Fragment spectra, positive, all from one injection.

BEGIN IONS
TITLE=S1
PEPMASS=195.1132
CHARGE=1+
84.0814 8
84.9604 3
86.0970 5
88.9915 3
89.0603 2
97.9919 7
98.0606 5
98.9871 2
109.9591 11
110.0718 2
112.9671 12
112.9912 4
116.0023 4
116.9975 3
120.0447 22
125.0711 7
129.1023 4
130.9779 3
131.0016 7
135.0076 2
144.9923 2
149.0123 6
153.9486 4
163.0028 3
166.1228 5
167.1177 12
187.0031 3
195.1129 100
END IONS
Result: Likely formula C10H14N2O2 ([M+H]+, ion C10H15N2O2+). Retention time: 0.3 min.

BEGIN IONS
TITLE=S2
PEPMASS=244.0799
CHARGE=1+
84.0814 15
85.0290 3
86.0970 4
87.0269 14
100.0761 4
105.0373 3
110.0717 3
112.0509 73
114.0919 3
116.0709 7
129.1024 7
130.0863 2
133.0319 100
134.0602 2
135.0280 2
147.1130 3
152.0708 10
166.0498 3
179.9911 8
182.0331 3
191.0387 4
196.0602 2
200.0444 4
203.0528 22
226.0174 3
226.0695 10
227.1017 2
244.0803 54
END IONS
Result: Tentative composition C8H15NNaO6+. This scan alone may not settle the call. Retention time: 0.3 min.

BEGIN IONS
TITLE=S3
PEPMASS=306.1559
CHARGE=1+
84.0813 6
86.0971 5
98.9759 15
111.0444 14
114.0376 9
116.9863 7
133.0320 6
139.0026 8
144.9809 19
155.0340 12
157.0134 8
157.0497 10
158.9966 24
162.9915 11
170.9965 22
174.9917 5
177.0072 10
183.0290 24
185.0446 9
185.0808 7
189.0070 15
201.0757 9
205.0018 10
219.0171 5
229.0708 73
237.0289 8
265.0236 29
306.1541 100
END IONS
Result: Fragments with one fitting formula: 157.0497 C7H9O4+, 111.0444 C6H7O2+, 86.0971 C5H12N+, 84.0813 C5H10N+. Retention time: 0.4 min.

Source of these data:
Organism: Mus musculus
Acquired on: Q Exactive
Study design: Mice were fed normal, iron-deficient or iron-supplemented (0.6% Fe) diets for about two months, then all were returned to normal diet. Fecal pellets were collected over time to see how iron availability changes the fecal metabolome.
Treatment: iron-deficient diet
Time: day 75
Health: healthy
Diet phase: returned to normal diet
Method: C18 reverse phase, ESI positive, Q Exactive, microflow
Material: feces
Extract: methanol-water (4:1)
Study: 09182020 Mouse diet study microflow
MassIVE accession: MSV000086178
